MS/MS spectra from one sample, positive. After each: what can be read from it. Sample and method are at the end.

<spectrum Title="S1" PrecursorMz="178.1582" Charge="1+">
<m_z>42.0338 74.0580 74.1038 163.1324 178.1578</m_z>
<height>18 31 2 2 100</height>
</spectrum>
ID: The ion is C12H20N+. A better scan would help confirm this. It comes off at 16.0 min.

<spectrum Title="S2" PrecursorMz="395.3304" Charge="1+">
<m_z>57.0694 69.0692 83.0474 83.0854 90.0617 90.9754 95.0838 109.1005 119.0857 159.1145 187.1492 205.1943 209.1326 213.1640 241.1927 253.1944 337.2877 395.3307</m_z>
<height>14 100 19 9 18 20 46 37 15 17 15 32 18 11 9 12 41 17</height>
<assignment>"C4H9+" "C5H9+" "" "C6H11+" "" "" "" "C8H13+" "C9H11+" "" "" "C15H25+" "C16H17+" "C16H21+" "" "C19H25+" "C25H37+ (C3H6O lost)" "precursor"</assignment>
</spectrum>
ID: Best ion formula, uncertain: C28H43O+. Confidence 0.82. It comes off at 15.3 min.

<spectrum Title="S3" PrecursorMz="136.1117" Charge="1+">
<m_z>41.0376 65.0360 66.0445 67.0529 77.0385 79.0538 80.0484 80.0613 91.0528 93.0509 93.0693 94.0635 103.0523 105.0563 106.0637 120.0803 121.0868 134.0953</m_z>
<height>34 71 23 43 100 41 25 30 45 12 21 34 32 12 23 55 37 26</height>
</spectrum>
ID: The ion is C9H14N+. A better scan would help confirm this. It comes off at 15.9 min.

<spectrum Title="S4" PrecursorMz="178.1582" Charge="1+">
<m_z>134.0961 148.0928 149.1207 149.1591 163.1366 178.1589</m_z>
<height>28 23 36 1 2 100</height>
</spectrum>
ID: Best ion formula, uncertain: C12H20N+. It comes off at 16.0 min.

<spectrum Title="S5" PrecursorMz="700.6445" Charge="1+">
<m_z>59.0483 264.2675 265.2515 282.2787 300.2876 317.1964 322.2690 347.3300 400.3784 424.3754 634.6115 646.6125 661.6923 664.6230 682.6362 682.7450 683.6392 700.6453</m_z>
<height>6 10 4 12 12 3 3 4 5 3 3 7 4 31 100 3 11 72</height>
<assignment>"C3H7O+" "C18H34N+" "" "C18H36NO+" "C18H38NO2+" "" "" "" "C24H50NO3+" "" "" "C42H80NO3+ (3 H2O lost)" "" "C42H82NO4+ (2 H2O lost)" "C42H84NO5+ (H2O lost)" "" "" "precursor"</assignment>
</spectrum>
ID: Tentatively the lipid Cer 42:0;O5 (C42H85NO6, [M+H]+). Confidence 0.59. It comes off at 16.1 min.

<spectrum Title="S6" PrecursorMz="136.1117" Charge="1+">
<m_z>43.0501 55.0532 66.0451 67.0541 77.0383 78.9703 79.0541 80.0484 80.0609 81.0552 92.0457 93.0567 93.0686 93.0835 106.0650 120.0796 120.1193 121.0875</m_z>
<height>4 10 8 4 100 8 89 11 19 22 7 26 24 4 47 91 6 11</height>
<assignment>"" "C4H7+ (C5H7N lost)" "" "C5H7+ (C4H7N lost)" "C6H5+ (C3H9N lost)" "" "C6H7+ (C3H7N lost)" "C5H6N+ (C4H8 lost)" "" "" "" "C6H7N+•" "" "" "C7H8N+ (C2H6 lost)" "C8H10N+ (CH4 lost)" "" "C8H11N+•"</assignment>
</spectrum>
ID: The ion is C9H14N+. A better scan would help confirm this. Confidence 0.98. It comes off at 15.5 min.

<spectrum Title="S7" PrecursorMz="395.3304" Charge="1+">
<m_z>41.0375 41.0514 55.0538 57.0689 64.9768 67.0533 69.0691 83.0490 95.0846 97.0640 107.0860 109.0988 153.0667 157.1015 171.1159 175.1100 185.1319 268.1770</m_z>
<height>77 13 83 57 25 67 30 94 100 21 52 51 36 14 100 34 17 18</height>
<assignment>"" "" "C4H7+" "C4H9+" "" "C5H7+" "C5H9+" "C5H7O+" "C7H11+" "C6H9O+" "C8H11+" "" "" "C12H13+" "C13H15+" "" "C14H17+" ""</assignment>
</spectrum>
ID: Best ion formula, uncertain: C28H43O+. Confidence 0.62. It comes off at 15.3 min.
Structure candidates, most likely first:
- CC(C)C(C)C=CC(C)C1CCC2C3=CC=C4CC(O)C=CC4(C)C3CCC21C as [M+H]+: 8%
- Stylisterol C, CC(C)C(C)C=CC(C)C1CCC2C3C(O)C(O)C4=CC(O)CCC4(C)C3CCC12C as [M+H-2H2O]+: 4%
- other: 88%

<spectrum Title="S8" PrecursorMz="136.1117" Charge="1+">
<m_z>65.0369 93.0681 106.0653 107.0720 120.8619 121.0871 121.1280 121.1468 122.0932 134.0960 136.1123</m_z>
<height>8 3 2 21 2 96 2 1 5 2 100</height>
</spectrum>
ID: The ion is C9H14N+. A better scan would help confirm this. It comes off at 15.5 min.

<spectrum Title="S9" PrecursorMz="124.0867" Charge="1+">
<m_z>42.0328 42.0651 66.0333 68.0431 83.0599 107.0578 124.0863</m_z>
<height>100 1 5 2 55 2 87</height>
<assignment>"C2H4N+ (C4H6N2 lost)" "" "C4H4N+ (C2H6N2 lost)" "" "C4H7N2+ (C2H3N lost)" "" "precursor"</assignment>
</spectrum>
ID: The ion is C6H10N3+. A better scan would help confirm this. Confidence 0.98. It comes off at 16.3 min.

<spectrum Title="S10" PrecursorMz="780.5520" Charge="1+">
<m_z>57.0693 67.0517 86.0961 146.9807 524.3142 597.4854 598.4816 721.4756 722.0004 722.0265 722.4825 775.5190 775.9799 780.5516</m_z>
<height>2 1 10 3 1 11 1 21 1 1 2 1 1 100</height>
<assignment>"C4H9+" "" "C5H12N+" "" "C28H47NO6P+" "" "" "C41H70O8P+ (C3H9N lost)" "" "" "" "" "" "precursor"</assignment>
</spectrum>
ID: Probably PC 36:5, C44H79NO8P, as [M]+. Confidence 0.71. It comes off at 15.2 min.

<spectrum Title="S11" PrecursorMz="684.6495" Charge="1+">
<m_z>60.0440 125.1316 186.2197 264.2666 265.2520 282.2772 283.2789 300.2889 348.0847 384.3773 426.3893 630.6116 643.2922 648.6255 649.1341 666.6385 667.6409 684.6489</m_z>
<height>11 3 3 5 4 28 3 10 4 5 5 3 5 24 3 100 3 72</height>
<assignment>"C2H6NO+" "" "" "" "" "C18H36NO+" "" "C18H38NO2+" "" "" "" "" "" "C42H82NO3+ (2 H2O lost)" "" "C42H84NO4+ (H2O lost)" "" "precursor"</assignment>
</spectrum>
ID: Tentatively the lipid Cer 42:0;O4 (C42H85NO5, [M+H]+). Confidence 0.55. It comes off at 16.4 min.

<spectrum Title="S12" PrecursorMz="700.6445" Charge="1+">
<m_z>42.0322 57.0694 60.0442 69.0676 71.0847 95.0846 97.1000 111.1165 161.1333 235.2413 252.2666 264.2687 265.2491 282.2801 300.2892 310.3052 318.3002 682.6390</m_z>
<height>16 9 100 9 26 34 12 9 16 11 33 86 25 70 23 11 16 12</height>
<assignment>"" "C4H9+" "C2H6NO+" "" "C5H11+" "C7H11+" "C7H13+" "C8H15+" "" "C17H31+" "" "C18H34N+" "" "C18H36NO+" "C18H38NO2+" "" "C18H40NO3+" ""</assignment>
</spectrum>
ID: Tentatively the lipid Cer 42:0;O5 (C42H85NO6, [M+H]+). Confidence 0.76. It comes off at 16.1 min.

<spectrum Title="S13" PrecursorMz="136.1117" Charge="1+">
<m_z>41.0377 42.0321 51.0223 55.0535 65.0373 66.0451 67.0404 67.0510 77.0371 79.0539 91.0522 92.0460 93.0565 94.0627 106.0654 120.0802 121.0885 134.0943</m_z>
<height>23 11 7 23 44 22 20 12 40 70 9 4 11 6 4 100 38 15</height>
<assignment>"C3H5+ (C6H9N lost)" "" "C4H3+ (C5H11N lost)" "C4H7+ (C5H7N lost)" "" "" "" "" "" "C6H7+ (C3H7N lost)" "" "" "C6H7N+•" "" "" "C8H10N+ (CH4 lost)" "C8H11N+•" ""</assignment>
</spectrum>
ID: The ion is C9H14N+. A better scan would help confirm this. Confidence 0.98. It comes off at 15.5 min.

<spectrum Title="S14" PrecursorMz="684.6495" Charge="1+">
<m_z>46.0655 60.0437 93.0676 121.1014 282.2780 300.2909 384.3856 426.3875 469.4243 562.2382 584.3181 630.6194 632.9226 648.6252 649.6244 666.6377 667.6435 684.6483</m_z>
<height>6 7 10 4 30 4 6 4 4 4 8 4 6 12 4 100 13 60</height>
<assignment>"C2H8N+" "C2H6NO+" "" "C9H13+" "C18H36NO+" "" "" "" "" "" "" "" "" "C42H82NO3+ (2 H2O lost)" "" "C42H84NO4+ (H2O lost)" "" "precursor"</assignment>
</spectrum>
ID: Tentatively the lipid Cer 42:0;O4 (C42H85NO5, [M+H]+). Confidence 0.54. It comes off at 16.4 min.

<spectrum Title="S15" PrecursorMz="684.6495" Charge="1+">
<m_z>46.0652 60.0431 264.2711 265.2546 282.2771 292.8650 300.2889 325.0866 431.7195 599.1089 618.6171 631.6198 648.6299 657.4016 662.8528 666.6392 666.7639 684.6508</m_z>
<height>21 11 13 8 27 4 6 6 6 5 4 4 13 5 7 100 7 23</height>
<assignment>"C2H8N+" "" "" "" "C18H36NO+" "" "C18H38NO2+" "" "" "" "C41H80NO2+ (CH6O3 lost)" "" "C42H82NO3+ (2 H2O lost)" "" "" "C42H84NO4+ (H2O lost)" "" "precursor"</assignment>
</spectrum>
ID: Likely formula C42H85NO5 ([M+H]+, ion C42H86NO5+). Class: Sphingolipids. A better scan would help confirm this. Confidence 0.74. It comes off at 16.5 min.

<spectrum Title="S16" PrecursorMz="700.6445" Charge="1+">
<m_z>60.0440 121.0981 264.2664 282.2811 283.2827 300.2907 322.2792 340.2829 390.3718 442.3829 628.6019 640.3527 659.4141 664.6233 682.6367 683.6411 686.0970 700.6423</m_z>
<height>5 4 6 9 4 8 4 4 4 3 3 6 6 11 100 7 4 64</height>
<assignment>"C2H6NO+" "" "" "" "" "C18H38NO2+" "" "C20H38NO3+" "" "" "" "" "" "C42H82NO4+ (2 H2O lost)" "C42H84NO5+ (H2O lost)" "" "" "precursor"</assignment>
</spectrum>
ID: Tentatively the lipid Cer 42:0;O5 (C42H85NO6, [M+H]+). Confidence 0.56. It comes off at 16.2 min.

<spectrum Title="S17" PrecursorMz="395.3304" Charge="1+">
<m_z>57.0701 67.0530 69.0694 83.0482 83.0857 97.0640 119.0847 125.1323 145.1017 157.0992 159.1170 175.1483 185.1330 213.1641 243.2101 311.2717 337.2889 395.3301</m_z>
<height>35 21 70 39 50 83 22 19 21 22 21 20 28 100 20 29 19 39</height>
<assignment>"C4H9+" "" "C5H9+" "C5H7O+" "C6H11+" "C6H9O+" "C9H11+" "C9H17+" "C11H13+" "" "C12H15+" "C13H19+" "C14H17+" "C16H21+" "C18H27+" "C23H35+ (C5H8O lost)" "C25H37+ (C3H6O lost)" "precursor"</assignment>
</spectrum>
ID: Likely formula C28H42O ([M+H]+, ion C28H43O+). Confidence 0.71. It comes off at 15.3 min.
Structure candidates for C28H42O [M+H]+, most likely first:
- CC(C)C(C)C=CC(C)C1CCC2C3C=CC4=CC(=O)CCC4(C)C3CCC12C: 32%
- CC(C)C(C)C=CC(C)C1CCC2C1CCC1C3(C)CCC(=O)C=C3C=CC21C: 10%
- other: 58%

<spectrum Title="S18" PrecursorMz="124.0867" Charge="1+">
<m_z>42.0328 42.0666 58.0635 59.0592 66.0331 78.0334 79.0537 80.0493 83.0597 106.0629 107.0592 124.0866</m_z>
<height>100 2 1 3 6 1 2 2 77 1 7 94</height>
<assignment>"C2H4N+ (C4H6N2 lost)" "" "" "" "C4H4N+ (C2H6N2 lost)" "" "" "" "C4H7N2+ (C2H3N lost)" "" "C6H7N2+ (NH3 lost)" "precursor"</assignment>
</spectrum>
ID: The ion is C6H10N3+. A better scan would help confirm this. Confidence 0.96. It comes off at 15.4 min.

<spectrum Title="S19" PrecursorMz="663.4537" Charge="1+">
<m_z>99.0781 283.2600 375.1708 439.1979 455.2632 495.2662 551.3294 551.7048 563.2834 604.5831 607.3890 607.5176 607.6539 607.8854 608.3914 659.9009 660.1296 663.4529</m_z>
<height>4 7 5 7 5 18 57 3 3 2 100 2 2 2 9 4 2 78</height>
<assignment>"" "" "C21H28O4P+" "" "" "C30H40O4P+" "C34H48O4P+" "" "" "" "C38H56O4P+ (C4H8 lost)" "" "" "" "" "" "" "precursor"</assignment>
</spectrum>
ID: [M+H]+ of C42H63O4P, probably Tris(2,4-di-tert-butylphenyl)phosphate, CC(C)(C)c1ccc(OP(=O)(Oc2ccc(C(C)(C)C)cc2C(C)(C)C)Oc2ccc(C(C)(C)C)cc2C(C)(C)C)c(C(C)(C)C)c1. Class: Organic phosphoric acids and derivatives. A better scan would help confirm this. Confidence 0.82. It comes off at 16.3 min.
Structure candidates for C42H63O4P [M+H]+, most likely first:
- Tris(2,4-di-tert-butylphenyl)phosphate, CC(C)(C)c1ccc(OP(=O)(Oc2ccc(C(C)(C)C)cc2C(C)(C)C)Oc2ccc(C(C)(C)C)cc2C(C)(C)C)c(C(C)(C)C)c1: 82%
- other: 18%

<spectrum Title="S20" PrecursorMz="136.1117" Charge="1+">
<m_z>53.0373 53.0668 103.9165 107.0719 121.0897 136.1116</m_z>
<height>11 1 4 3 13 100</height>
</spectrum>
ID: Best ion formula, uncertain: C9H14N+. It comes off at 16.5 min.

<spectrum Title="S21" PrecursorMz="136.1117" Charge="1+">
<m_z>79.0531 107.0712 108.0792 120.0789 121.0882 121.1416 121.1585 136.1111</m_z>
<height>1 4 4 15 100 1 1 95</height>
<assignment>"" "" "" "" "C8H11N+•" "" "" "precursor"</assignment>
</spectrum>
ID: The ion is C9H14N+. A better scan would help confirm this. Confidence 0.98. It comes off at 15.4 min.

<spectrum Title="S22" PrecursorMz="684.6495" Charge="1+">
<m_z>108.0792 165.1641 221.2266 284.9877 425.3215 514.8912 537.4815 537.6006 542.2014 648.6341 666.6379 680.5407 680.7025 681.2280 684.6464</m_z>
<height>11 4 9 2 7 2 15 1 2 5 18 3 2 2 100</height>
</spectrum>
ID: Likely formula C42H85NO5 ([M+H]+, ion C42H86NO5+). It comes off at 16.5 min.

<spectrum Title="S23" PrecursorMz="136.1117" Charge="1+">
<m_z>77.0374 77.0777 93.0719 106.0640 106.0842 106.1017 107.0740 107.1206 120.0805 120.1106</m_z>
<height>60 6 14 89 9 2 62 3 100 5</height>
<assignment>"" "" "" "C7H8N+ (C2H6 lost)" "" "" "" "" "C8H10N+ (CH4 lost)" ""</assignment>
</spectrum>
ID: The ion is C9H14N+. A better scan would help confirm this. Confidence 0.98. It comes off at 16.6 min.

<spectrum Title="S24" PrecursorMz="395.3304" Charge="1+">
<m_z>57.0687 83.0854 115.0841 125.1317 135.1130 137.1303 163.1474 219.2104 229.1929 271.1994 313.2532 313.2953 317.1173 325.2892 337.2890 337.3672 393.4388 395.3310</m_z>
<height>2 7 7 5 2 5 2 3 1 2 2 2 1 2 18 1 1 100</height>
<assignment>"" "C6H11+" "" "C9H17+" "" "" "C12H19+" "C16H27+" "" "" "C22H33O+ (C6H10 lost)" "" "" "C24H37+ (C4H6O lost)" "C25H37+ (C3H6O lost)" "" "" "precursor"</assignment>
</spectrum>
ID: Best ion formula, uncertain: C28H43O+. Confidence 0.75. It comes off at 15.3 min.
Structure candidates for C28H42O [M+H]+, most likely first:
- C=CCOC1CCC2CC(c3ccc4c(c3)CCC(CCCCC)C4)CCC2C1: 10%
- C=CCOC1CCC2CC(C3CCc4cc(CCCCC)ccc4C3)CCC2C1: 7%
- other: 83%

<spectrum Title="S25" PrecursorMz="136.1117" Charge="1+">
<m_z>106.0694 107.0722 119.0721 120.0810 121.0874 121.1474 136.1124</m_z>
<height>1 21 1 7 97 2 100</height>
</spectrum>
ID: The ion is C9H14N+. A better scan would help confirm this. It comes off at 16.0 min.

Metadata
Sample origin: Aspergillus section Flavi
Acquired on: Agilent Quadrupole Time-of-Flight LC/MS
Study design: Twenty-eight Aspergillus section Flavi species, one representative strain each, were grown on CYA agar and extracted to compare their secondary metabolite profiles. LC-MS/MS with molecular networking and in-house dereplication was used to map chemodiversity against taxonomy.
Medium: Czapek yeast agar (CYA)
Extract: isopropanol:ethyl acetate (1:3) with 1% formic acid
Material: agar culture plugs
Time: 7 days
Data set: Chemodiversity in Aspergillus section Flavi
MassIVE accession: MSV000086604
